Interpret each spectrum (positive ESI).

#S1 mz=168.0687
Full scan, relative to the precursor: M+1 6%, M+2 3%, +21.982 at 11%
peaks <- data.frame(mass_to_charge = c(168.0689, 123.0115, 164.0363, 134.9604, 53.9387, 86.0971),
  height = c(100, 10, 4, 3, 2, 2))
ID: Best ion formula, uncertain: C5H14NO3S+. Class: Organic sulfonic acids and derivatives. Confidence 0.88. Elutes at 1429 s. CE 35.
Peaks: 168.0689 C5H14NO3S+ precursor; 123.0115 C3H7O3S+; 86.0971 C5H12N+
Possible structures for C5H13NO3S [M+H]+ (probability): 3-(dimethylamino)propane-1-sulfonic acid, CN(C)CCCS(=O)(=O)O (12%); 3-(ethylamino)propane-1-sulfonic acid, CCNCCCS(=O)(=O)O (5%); 1-(propylamino)ethanesulfonic acid, CCCNC(C)S(=O)(=O)O (4%); something else (79%)

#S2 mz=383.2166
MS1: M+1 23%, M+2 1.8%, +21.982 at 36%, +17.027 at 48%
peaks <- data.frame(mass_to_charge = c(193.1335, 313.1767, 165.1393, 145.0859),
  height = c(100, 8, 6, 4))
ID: Ranked ion formulas (unconfirmed): C19H31N2O6+ (score 0.75, explains 81%). The first would be C19H30N2O6 as [M+H]+. Under C19H31N2O6+: assigned ions: 313.1767 C15H25N2O5+, 193.1335 C11H17N2O+, 165.1393 C10H17N2+, 145.0859 C7H13O3+. Elutes at 1429 s. CE 35.

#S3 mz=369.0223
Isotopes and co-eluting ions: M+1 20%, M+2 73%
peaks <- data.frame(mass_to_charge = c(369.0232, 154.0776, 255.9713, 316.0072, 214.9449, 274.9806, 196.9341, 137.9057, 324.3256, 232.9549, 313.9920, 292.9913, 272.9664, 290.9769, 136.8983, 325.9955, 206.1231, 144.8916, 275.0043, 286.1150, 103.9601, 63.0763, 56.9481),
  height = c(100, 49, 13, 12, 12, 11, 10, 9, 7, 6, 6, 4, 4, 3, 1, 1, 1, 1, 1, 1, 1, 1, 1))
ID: Ranked ion formulas (unconfirmed): C16H15Cl2N2O2S+ (score 0.33, explains 74%). Elutes at 1435 s. CE 35.

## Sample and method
Species: Mus musculus
Instrument: Thermo Q Exactive Orbitrap
Sample: genotype: wild type; method: HILIC, polarity switching, 13C-glucose tracing; material: placenta; chromatography: HILIC; SeQuant ZIC-HILIC (150 x 2.1mm,5um)
Study: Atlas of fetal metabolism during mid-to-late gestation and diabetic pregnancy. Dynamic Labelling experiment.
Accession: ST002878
